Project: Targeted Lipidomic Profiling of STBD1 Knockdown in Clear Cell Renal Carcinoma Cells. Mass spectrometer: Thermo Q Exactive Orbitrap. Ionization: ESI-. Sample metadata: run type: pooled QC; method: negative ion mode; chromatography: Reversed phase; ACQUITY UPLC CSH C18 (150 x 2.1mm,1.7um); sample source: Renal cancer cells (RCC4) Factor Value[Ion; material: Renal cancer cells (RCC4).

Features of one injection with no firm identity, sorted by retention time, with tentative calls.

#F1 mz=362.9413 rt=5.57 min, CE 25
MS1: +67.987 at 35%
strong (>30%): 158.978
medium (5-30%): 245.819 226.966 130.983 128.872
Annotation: Likely inorganic or metal-containing ion. (p = 0.80)

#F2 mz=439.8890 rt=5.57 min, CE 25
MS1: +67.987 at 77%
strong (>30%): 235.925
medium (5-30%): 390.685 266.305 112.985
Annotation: Likely inorganic or metal-containing ion. (p = 0.65)

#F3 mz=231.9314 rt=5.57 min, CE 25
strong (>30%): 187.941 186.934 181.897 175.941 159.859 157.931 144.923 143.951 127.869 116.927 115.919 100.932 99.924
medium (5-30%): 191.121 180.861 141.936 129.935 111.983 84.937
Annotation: Likely inorganic or metal-containing ion. (p = 0.80)

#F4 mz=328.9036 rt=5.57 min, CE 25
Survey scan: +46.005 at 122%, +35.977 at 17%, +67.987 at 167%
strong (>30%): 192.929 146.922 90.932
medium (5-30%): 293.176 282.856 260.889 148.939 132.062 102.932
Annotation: Likely inorganic or metal-containing ion. (p = 0.80)

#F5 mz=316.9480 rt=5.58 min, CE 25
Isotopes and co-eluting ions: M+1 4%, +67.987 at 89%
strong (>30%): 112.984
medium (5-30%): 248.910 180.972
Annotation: Likely inorganic or metal-containing ion. (p = 0.80)

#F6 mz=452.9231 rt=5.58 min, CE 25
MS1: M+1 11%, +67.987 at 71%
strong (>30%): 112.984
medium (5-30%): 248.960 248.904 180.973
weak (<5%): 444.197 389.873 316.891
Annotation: Likely inorganic or metal-containing ion. (p = 0.80)

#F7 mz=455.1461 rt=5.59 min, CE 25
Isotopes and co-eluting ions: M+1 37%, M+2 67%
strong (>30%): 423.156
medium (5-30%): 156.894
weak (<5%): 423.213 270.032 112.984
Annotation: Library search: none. Tentative formulas, best first: C23H23N2O8-, score 0.34.

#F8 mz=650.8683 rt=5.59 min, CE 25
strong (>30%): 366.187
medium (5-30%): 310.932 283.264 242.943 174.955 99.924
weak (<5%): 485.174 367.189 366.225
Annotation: Likely inorganic or metal-containing ion. (p = 0.80) The spectrum may be mixed.
